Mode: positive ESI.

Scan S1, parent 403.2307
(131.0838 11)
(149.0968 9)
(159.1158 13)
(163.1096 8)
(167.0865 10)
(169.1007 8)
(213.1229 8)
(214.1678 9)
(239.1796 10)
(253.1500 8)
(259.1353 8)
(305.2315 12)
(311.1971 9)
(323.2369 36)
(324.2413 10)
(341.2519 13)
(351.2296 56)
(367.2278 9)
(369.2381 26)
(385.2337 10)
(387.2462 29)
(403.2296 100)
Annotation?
Tentative composition C24H35O3S+. A better scan would help confirm this. It comes off at 4.2 min.

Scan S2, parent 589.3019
(133.0852 6)
(175.0957 4)
(199.1311 7) (C11H19O3+)
(333.1829 15) (C23H25O2+)
(345.1862 4)
(346.1907 25) (C22H24N3O+)
(347.1885 7) (C14H27N4O6+)
(348.2069 7) (C22H26N3O+)
(392.1977 8)
(393.2007 4)
(405.1978 5) (C21H29N2O6+)
(406.2164 12) (C29H28NO+)
(411.2125 4)
(421.2319 4)
(429.2261 4)
(464.1463 4)
(464.2188 26)
(465.2225 28) (C28H33O6+)
(466.2275 10)
(586.3818 11)
(587.2923 9)
(589.3008 100) (C33H41N4O6+ (precursor))
What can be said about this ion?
Likely formula C33H40N4O6 ([M+H]+, ion C33H41N4O6+). Class: Tetrapyrroles and derivatives. A better scan would help confirm this. Estimated probability 0.70. It comes off at 4.2 min.

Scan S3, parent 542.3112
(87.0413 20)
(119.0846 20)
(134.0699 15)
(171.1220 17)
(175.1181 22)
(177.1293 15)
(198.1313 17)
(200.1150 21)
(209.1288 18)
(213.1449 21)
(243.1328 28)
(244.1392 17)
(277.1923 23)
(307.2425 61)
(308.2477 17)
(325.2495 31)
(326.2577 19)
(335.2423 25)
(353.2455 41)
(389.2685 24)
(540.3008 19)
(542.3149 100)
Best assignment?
By mass alone: 119.0846 C9H11+. No confident formula. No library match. It comes off at 4.2 min.

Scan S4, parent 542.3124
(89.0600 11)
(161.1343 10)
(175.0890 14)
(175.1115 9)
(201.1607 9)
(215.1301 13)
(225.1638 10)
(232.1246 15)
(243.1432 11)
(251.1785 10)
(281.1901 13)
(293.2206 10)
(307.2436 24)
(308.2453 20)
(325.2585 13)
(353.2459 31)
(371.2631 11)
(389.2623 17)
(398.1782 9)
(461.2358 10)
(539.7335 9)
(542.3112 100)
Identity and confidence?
By mass alone: 89.0600 C4H9O2+. Often a marker: 89.0600 (polyethylene glycol unit); isomers are possible. No confident formula. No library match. It comes off at 4.2 min.

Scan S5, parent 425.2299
(89.0541 3)
(117.0911 3) (C6H13O2+)
(133.0833 6)
(134.0791 3)
(143.1048 35) (C8H15O2+)
(147.1174 3)
(162.0999 3)
(165.1272 5) (C11H17O+)
(169.1116 3)
(178.1682 4)
(211.1461 3) (C16H19+)
(222.1330 3)
(247.1121 3) (C18H15O+)
(254.1407 3)
(275.1772 3) (C21H23+)
(286.1683 4)
(306.9257 3)
(323.1681 3)
(387.9193 4)
(397.6513 4)
(405.2298 4)
(425.2282 100) (C26H33O5+ (precursor))
What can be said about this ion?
Tentative composition C26H33O5+. A better scan would help confirm this. Estimated probability 0.79. It comes off at 4.3 min.

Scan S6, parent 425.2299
(95.0863 2) (C7H11+)
(117.0916 2) (C6H13O2+)
(133.0805 3)
(143.1061 22) (C8H15O2+)
(144.1088 5)
(146.0026 2)
(165.0748 2) (C6H13O5+)
(175.1518 2)
(177.1084 2)
(185.0962 2) (C13H13O+)
(199.0912 2)
(243.1054 2)
(249.1038 2)
(283.1671 2) (C19H23O2+)
(299.1426 4)
(346.1891 2)
(365.1519 2)
(371.2571 2)
(401.1368 2)
(419.6753 3)
(422.7295 5)
(425.2291 100) (C26H33O5+ (precursor))
Best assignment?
Tentative composition C26H33O5+. A better scan would help confirm this. Estimated probability 0.79. It comes off at 4.3 min.

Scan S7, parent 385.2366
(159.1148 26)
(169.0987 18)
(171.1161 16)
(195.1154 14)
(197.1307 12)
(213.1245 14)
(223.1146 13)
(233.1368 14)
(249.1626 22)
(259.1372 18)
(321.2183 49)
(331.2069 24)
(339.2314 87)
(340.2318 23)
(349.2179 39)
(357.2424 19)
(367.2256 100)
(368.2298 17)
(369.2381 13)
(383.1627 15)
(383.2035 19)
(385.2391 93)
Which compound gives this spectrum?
Mass differences fit H2O to 367.2256, CO to 357.2424, CH2O2 to 339.2314, CH2O2 + H2O to 321.2183. By mass alone: 171.1161 C13H15+. No confident formula. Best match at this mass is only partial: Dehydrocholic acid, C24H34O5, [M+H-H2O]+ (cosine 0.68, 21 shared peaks). It comes off at 4.3 min.

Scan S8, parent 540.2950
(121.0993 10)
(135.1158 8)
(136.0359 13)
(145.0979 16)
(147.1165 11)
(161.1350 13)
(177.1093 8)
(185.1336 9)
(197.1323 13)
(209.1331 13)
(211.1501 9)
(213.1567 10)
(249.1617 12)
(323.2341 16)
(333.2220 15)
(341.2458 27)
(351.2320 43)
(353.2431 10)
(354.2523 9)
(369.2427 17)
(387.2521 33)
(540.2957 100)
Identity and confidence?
Candidate ion formulas, none certain: C26H47NNaO7S+, score 0.50. The first would be C26H47NO7S as [M+Na]+. Under C26H47NNaO7S+: fragment formulas: 211.1501 C13H23S+, 185.1336 C11H21S+, 161.1350 C9H21S+, 147.1165 C11H15+, 136.0359 C5H7NNaO2+, 135.1158 C10H15+. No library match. It comes off at 4.3 min.

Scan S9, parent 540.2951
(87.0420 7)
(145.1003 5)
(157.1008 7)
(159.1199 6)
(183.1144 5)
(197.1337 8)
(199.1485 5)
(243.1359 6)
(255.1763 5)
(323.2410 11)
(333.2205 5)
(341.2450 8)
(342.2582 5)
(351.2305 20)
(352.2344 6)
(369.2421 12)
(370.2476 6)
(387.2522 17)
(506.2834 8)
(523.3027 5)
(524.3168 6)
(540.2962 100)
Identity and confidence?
By mass alone: 157.1008 C12H13+, 145.1003 C11H13+. No confident formula. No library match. It comes off at 4.3 min.

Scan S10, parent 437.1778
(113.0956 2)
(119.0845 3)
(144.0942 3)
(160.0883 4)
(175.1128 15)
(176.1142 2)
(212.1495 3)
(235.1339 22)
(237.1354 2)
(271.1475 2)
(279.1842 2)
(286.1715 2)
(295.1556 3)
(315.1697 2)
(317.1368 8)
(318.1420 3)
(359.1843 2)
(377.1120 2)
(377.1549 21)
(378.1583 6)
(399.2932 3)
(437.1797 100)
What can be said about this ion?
Ion formula C20H30NaO9+; adduct and structure open. A better scan would help confirm this. It comes off at 4.3 min.

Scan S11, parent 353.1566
(81.0682 2)
(93.0673 6)
(100.9503 3)
(109.1031 2)
(129.0696 4) (C10H9+)
(133.1042 5)
(145.0991 3)
(151.1095 6) (C8H16NaO+)
(152.1125 4)
(159.0769 3) (C9H12NaO+)
(175.1080 4) (C10H16NaO+)
(199.1384 2)
(211.1244 4)
(233.1153 5)
(234.1179 3)
(235.0933 3)
(235.1317 11) (C14H19O3+)
(236.1418 3)
(293.1331 16) (C14H22NaO5+ loss of C2H4O2)
(294.1246 4)
(351.2126 3)
(353.1555 100) (C16H26NaO7+ (precursor))
What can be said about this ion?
Tentative composition C16H26NaO7+. Estimated probability 0.61. It comes off at 4.3 min.

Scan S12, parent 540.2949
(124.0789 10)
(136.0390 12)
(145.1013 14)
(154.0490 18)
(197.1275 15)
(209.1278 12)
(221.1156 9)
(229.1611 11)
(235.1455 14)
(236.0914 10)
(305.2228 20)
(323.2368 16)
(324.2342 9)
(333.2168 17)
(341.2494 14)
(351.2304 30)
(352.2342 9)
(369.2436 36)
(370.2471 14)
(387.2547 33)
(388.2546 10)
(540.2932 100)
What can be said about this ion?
By mass alone: 145.1013 C11H13+. No confident formula. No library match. It comes off at 4.3 min.

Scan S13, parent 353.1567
(89.0593 4) (C4H9O2+)
(93.0693 3) (C7H9+)
(105.0681 6)
(124.0787 5)
(133.0985 9)
(151.0899 4)
(151.1138 9)
(173.0910 7)
(173.1281 5)
(175.1099 5) (C12H15O+)
(181.1396 4)
(185.1416 3)
(187.1315 4) (C10H19O3+)
(226.0945 4)
(233.1124 9) (C12H18NaO3+)
(235.0891 4)
(235.1300 28)
(259.1099 4)
(287.2019 4)
(293.1354 25)
(295.1438 4)
(353.1566 100) (C16H26NaO7+ (precursor))
What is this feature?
Tentative composition C16H26NaO7+. Estimated probability 0.59. It comes off at 4.3 min.

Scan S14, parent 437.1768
(118.0679 3)
(119.0841 5) (C9H11+)
(131.0339 3) (C5H7O4+)
(133.1049 4)
(143.1058 12) (C8H15O2+)
(146.0949 3)
(155.9883 3)
(175.1094 13)
(227.1645 3) (C13H23O3+)
(227.2001 3) (C14H27O2+)
(235.1301 27)
(239.1980 5)
(259.0256 3)
(313.1432 3) (C19H21O4+)
(317.1380 10) (C18H21O5+)
(363.2600 4)
(377.1576 26)
(378.1637 9)
(385.2549 3)
(419.2870 3)
(420.2545 3)
(437.1765 100) (C20H30NaO9+ (precursor))
Identity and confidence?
Tentative composition C20H30NaO9+. Estimated probability 0.82. It comes off at 4.3 min.

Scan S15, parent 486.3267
(80.0538 7)
(89.0578 14)
(107.0904 4)
(133.0853 8) (C6H13O3+)
(143.1062 100) (C8H15O2+)
(144.1093 16)
(145.1087 6)
(177.1113 7) (C8H17O4+)
(186.0784 3)
(213.1172 5)
(221.1481 3)
(222.1467 4)
(314.1111 4)
(340.9014 4)
(426.7327 3)
(458.0477 3)
(465.0053 3)
(469.3004 17) (C22H45O10+ loss of NH3)
(470.3013 8)
(483.2173 5)
(483.7714 4)
(486.3268 31) (C22H48NO10+ (precursor))
Identity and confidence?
Tentative composition C22H48NO10+. This ion alone may not settle the call. Estimated probability 0.89. It comes off at 4.3 min.

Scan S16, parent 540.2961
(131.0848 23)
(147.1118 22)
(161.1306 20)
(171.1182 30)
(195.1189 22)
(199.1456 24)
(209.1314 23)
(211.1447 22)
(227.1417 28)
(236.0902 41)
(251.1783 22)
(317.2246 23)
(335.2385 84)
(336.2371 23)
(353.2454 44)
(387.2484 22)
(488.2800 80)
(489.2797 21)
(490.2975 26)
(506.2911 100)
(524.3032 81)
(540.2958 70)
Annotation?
By mass alone: 131.0848 C10H11+. No confident formula. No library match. It comes off at 4.3 min.

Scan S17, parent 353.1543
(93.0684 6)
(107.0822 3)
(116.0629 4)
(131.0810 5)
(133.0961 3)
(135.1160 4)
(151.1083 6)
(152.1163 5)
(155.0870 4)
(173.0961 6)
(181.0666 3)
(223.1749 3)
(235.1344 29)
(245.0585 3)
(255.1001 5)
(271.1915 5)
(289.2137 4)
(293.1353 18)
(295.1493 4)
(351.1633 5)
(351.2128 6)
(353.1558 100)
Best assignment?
Ion formula C16H26NaO7+; adduct and structure open. A better scan would help confirm this. It comes off at 4.3 min.

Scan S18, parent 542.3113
(136.0377 17) (C7H6NO2+)
(199.1474 14) (C15H19+)
(209.1311 18) (C16H17+)
(218.0800 18) (C12H12NO3+)
(227.1422 16) (C16H19O+)
(236.0907 24) (C12H14NO4+)
(335.2356 67) (C24H31O+)
(336.2392 18)
(337.2510 28) (C24H33O+)
(353.2457 27) (C24H33O2+)
(488.2781 71) (C31H38NO4+ loss of 3 H2O)
(489.2815 28)
(490.2944 89)
(491.2983 26)
(506.2904 100) (C31H40NO5+ loss of 2 H2O)
(507.2949 35)
(508.3062 57)
(524.3015 95) (C31H42NO6+ loss of H2O)
(525.3029 43)
(526.3129 37)
(540.2938 28)
(542.3112 42) (C31H44NO7+ (precursor))
Best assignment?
Likely formula C31H43NO7 ([M+H]+, ion C31H44NO7+). A better scan would help confirm this. Estimated probability 0.71. It comes off at 4.3 min.

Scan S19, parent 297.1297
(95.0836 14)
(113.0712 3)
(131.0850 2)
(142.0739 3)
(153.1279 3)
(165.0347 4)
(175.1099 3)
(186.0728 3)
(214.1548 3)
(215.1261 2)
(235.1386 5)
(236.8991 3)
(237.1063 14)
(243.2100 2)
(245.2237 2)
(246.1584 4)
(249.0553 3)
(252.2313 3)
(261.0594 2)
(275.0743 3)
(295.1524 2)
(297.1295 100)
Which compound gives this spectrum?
Tentative composition C13H22NaO6+. It comes off at 4.3 min.

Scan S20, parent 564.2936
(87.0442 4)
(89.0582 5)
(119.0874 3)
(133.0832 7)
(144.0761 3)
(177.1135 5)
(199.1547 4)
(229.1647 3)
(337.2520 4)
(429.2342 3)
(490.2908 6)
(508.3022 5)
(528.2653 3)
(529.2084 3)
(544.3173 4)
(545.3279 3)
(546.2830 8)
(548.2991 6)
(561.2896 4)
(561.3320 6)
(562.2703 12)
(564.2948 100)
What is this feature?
Mass differences fit H2O to 546.2830, C2H2O3 to 490.2908. By mass alone: 89.0582 C4H9O2+, 87.0442 C4H7O2+. Often a marker: 89.0582 (polyethylene glycol unit); isomers are possible. No confident formula. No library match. It comes off at 4.4 min.

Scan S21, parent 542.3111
(136.0379 16) (C7H6NO2+)
(197.1318 13) (C15H17+)
(209.1317 15) (C16H17+)
(211.1475 16) (C16H19+)
(227.1405 20) (C16H19O+)
(236.0899 22) (C12H14NO4+)
(335.2358 62) (C24H31O+)
(336.2404 19)
(337.2508 19) (C24H33O+)
(353.2467 18) (C24H33O2+)
(488.2777 69) (C31H38NO4+ loss of 3 H2O)
(489.2850 29)
(490.2945 83)
(491.2970 21)
(506.2893 94) (C31H40NO5+ loss of 2 H2O)
(507.2937 29)
(508.3041 62)
(524.2996 100) (C31H42NO6+ loss of H2O)
(525.3047 27)
(526.3125 28)
(540.2952 35)
(542.3113 51) (C31H44NO7+ (precursor))
Identity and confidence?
Likely formula C31H43NO7 ([M+H]+, ion C31H44NO7+). A better scan would help confirm this. Estimated probability 0.74. It comes off at 4.4 min.

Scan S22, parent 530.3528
(88.0371 5)
(89.0560 3)
(131.0683 3)
(133.0847 9) (C6H13O3+)
(143.1058 100) (C8H15O2+)
(144.1016 27)
(159.1184 5)
(177.1118 10) (C8H17O4+)
(197.1296 3)
(252.1839 3)
(272.2390 4)
(275.1836 4) (C14H27O5+)
(327.2026 3)
(413.2405 3)
(486.3593 4)
(513.3237 21) (C24H49O11+ loss of NH3)
(514.3306 4)
(527.2729 5)
(527.3107 5)
(528.2423 4)
(528.2933 6)
(530.3546 41) (C24H52NO11+ (precursor))
Annotation?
Ion formula C24H52NO11+; adduct and structure open. Class: Fatty Acyls. A better scan would help confirm this. Estimated probability 0.96. It comes off at 4.4 min.

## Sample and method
Organism: Homo sapiens
MS platform: maXis
Study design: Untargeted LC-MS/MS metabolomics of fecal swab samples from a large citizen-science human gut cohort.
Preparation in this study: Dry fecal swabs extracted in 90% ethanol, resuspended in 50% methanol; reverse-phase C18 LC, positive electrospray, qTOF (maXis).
Material: feces
Extract: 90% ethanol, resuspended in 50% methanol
Clinical group: unhealthy (not otherwise specified)
Study: AmericanGut3K dataset
Repository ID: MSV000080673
